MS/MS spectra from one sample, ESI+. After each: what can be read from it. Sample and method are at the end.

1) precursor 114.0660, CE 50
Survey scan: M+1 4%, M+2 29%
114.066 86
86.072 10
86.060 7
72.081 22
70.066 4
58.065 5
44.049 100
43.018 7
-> [M+H]+ of C4H7N3O, probably Creatinine, CN1CC(=O)NC1=N. Retention time: 13.5 min.
Peak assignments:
43.018 C2H3O+ (C2H5N3 lost)
44.049 C2H6N+ (C2H2N2O lost)
58.065 C3H8N+ (CN2O lost)
86.072 C3H8N3+ (CO lost)
114.066 C4H8N3O+ (precursor)
Chance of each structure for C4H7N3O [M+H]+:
Creatinine, CN1CC(=O)NC1=N 0.87
something else 0.13

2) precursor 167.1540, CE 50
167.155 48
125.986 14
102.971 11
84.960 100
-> Reads as inorganic or metal-containing ion. A better scan would help confirm this. The spectrum may be mixed. Retention time: 13.5 min.

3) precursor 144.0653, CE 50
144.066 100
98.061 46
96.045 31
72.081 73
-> Likely formula C6H9NO3 ([M+H]+, ion C6H10NO3+). The spectrum may be mixed. Retention time: 13.5 min.
Peak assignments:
72.081 C4H10N+ (C2O3 lost)
96.045 C5H6NO+ (CH4O2 lost)
98.061 C5H8NO+ (CH2O2 lost)
144.066 C6H10NO3+ (precursor)
Chance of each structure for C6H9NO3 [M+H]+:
Trimethadione, CN1C(=O)OC(C)(C)C1=O 0.32
something else 0.68

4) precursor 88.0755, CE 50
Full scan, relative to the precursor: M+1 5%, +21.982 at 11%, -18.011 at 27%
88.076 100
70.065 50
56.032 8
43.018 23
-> Likely formula C4H9NO ([M+H]+, ion C4H10NO+). Retention time: 13.5 min.
Peak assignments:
43.018 C2H3O+ (C2H7N lost)
70.065 C4H8N+ (H2O lost)
88.076 C4H10NO+ (precursor)
Chance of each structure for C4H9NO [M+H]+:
3-aminobut-3-en-2-ol, C=C(N)C(C)O 0.11
2-(1-Aziridinyl)ethanol, OCCN1CC1 0.06
(1-methylaziridin-2-yl)methanol, CN1CC1CO 0.04
something else 0.79

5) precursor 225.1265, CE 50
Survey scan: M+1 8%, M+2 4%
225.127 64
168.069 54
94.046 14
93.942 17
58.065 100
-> Tentative composition C8H21N2O3S+. Retention time: 13.5 min.
Peak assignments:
58.065 C3H8N+
168.069 C5H14NO3S+ (C3H7N lost)
225.127 C8H21N2O3S+ (precursor)

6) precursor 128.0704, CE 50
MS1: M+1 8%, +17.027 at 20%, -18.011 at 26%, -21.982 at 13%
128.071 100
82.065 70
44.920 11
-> Composition C6H10NO2+; not identified further. A better scan would help confirm this. Retention time: 13.5 min.
Peak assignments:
82.065 C5H8N+ (CH2O2 lost)
128.071 C6H10NO2+ (precursor)
Chance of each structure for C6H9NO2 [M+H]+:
4-Methylene-proline, C=C1CNC(C(=O)O)C1 0.07
2,3,4,5-tetrahydropyridine-2-carboxylic acid, O=C(O)C1CCCC=N1 0.04
something else 0.89

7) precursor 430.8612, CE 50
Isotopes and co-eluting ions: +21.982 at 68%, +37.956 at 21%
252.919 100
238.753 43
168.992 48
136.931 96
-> Reads as inorganic or metal-containing ion. Retention time: 13.5 min.

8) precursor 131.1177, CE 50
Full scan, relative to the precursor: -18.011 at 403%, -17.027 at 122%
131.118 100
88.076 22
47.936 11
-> Composition C6H15N2O+; not identified further. A better scan would help confirm this. Retention time: 13.5 min.
Peak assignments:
88.076 C4H10NO+ (C2H5N lost)
131.118 C6H15N2O+ (precursor)

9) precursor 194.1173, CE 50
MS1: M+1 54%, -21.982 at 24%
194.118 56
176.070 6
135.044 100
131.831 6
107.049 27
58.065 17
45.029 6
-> Losses from the precursor: C3H9N to 135.044. Fragments with one fitting formula: 107.049 C7H7O+, 58.065 C3H8N+. Retention time: 13.5 min.

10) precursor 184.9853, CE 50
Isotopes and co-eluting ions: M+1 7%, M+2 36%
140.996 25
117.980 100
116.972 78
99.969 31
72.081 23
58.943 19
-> Reads as inorganic or metal-containing ion. Retention time: 13.5 min.

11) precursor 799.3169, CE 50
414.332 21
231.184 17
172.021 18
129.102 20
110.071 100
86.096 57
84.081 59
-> Fragments with one fitting formula: 129.102 C6H13N2O+, 110.071 C5H8N3+, 86.096 C5H12N+, 84.081 C5H10N+. The spectrum may be mixed. Retention time: 13.5 min.

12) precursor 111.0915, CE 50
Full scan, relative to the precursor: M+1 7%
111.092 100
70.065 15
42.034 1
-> Composition C6H11N2+; not identified further. A better scan would help confirm this. Retention time: 13.5 min.
Peak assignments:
42.034 C2H4N+ (C4H7N lost)
70.065 C4H8N+ (C2H3N lost)
111.092 C6H11N2+ (precursor)

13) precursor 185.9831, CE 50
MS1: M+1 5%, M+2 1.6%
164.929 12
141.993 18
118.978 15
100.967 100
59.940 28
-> Reads as inorganic or metal-containing ion. Retention time: 13.5 min.

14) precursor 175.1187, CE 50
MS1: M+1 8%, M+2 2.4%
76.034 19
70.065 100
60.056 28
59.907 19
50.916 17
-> Tentatively Arginine, NC(N)=NCCCC(N)C(=O)O or a related isomer (C6H14N4O2, [M+H]+). Retention time: 13.5 min.
Peak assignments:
70.065 C4H8N+
Chance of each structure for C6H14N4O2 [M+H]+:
Arginine, NC(N)=NCCCC(N)C(=O)O 0.49
something else 0.51

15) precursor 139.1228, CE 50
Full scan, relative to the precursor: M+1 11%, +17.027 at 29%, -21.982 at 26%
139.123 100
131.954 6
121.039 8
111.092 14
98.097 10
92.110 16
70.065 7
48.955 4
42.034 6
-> Composition C8H15N2+; not identified further. Retention time: 13.5 min.
Peak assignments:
42.034 C2H4N+ (C6H11N lost)
70.065 C4H8N+ (C4H7N lost)
98.097 C6H12N+ (C2H3N lost)
111.092 C6H11N2+ (C2H4 lost)
139.123 C8H15N2+ (precursor)

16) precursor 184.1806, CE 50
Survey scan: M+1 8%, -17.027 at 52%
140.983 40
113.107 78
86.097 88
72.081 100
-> Likely formula C10H21N3 ([M+H]+, ion C10H22N3+). Retention time: 13.5 min.
Peak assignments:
72.081 C4H10N+
86.097 C5H12N+ (C5H10N2 lost)
113.107 C6H13N2+ (C4H9N lost)

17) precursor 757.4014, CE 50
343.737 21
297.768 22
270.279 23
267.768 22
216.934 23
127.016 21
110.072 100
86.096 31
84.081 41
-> Fragments with one fitting formula: 110.072 C5H8N3+, 86.096 C5H12N+, 84.081 C5H10N+. The spectrum may be mixed. Retention time: 13.5 min.

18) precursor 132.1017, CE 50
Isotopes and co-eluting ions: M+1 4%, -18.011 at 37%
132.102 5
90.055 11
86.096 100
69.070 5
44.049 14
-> Tentatively Leucine, CC(C)CC(N)C(=O)O or a related isomer (C6H13NO2, [M+H]+). Retention time: 13.5 min.
Peak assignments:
44.049 C2H6N+ (C4H8O2 lost)
69.070 C5H9+ (CH5NO2 lost)
86.096 C5H12N+ (CH2O2 lost)
90.055 C3H8NO2+ (C3H6 lost)
132.102 C6H14NO2+ (precursor)
Chance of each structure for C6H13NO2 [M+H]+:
Leucine, CC(C)CC(N)C(=O)O 0.29
Isoleucine, CCC(C)C(N)C(=O)O 0.10
something else 0.61

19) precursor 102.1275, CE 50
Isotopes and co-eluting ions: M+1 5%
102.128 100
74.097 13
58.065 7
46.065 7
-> [M+H]+ of C6H15N, probably Triethylamine, CCN(CC)CC. Class: Organonitrogen compounds. Retention time: 13.5 min.
Peak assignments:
46.065 C2H8N+ (C4H8 lost)
58.065 C3H8N+ (C3H8 lost)
74.097 C4H12N+ (C2H4 lost)
102.128 C6H16N+ (precursor)
Chance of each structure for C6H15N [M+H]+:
Triethylamine, CCN(CC)CC 0.71
something else 0.29

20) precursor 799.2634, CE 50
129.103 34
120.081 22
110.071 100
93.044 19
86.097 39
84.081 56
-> Fragments with one fitting formula: 120.081 C8H10N+, 110.071 C5H8N3+, 93.044 C5H5N2+, 86.097 C5H12N+, 84.081 C5H10N+. The spectrum may be mixed. Retention time: 13.5 min.

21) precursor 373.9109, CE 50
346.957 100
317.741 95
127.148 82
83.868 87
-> Reads as inorganic or metal-containing ion. The spectrum may be mixed. Retention time: 13.5 min.

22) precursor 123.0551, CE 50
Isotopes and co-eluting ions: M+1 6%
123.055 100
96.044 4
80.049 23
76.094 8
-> [M+H]+ of C6H6N2O; best candidate, uncertain: Nicotinamide, NC(=O)c1cccnc1. Retention time: 13.6 min.
Peak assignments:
80.049 C5H6N+ (HNCO lost)
96.044 C5H6NO+ (HCN lost)
123.055 C6H7N2O+ (precursor)
Chance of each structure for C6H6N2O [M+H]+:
Nicotinamide, NC(=O)c1cccnc1 0.51
Isonicotinamide, NC(=O)c1ccncc1 0.11
something else 0.38

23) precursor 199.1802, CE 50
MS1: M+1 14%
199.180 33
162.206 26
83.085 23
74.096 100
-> Likely formula C11H22N2O ([M+H]+, ion C11H23N2O+). Retention time: 13.6 min.
Peak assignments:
74.096 C4H12N+
83.085 C6H11+
199.180 C11H23N2O+ (precursor)
Chance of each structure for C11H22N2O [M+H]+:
1-butyl-3-cyclohexylurea, CCCCNC(=O)NC1CCCCC1 0.16
3-cyclohexyl-1,1-diethylurea, CCN(CC)C(=O)NC1CCCCC1 0.04
1-cyclohexyl-3-(2-methylpropyl)urea, CC(C)CNC(=O)NC1CCCCC1 0.03
something else 0.77

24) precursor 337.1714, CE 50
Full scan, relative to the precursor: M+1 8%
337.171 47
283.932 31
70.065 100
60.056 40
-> Likely formula C12H24N4O7 ([M+H]+, ion C12H25N4O7+). A better scan would help confirm this. Retention time: 13.6 min.
Peak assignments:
70.065 C4H8N+
337.171 C12H25N4O7+ (precursor)

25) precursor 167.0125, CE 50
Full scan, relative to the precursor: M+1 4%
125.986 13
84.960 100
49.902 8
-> Reads as inorganic or metal-containing ion. A better scan would help confirm this. Retention time: 13.6 min.

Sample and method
Organism: Homo sapiens (uninfected)
Mass spectrometer: Thermo Orbitrap Exploris 240
Run details: material: red blood cells; health: uninfected; treatment: vehicle (DMSO); time: 8 h; chromatography: HILIC; Atlantis Premier BEH Z-HILIC (100 x 2.1mm, 1.7um)
Data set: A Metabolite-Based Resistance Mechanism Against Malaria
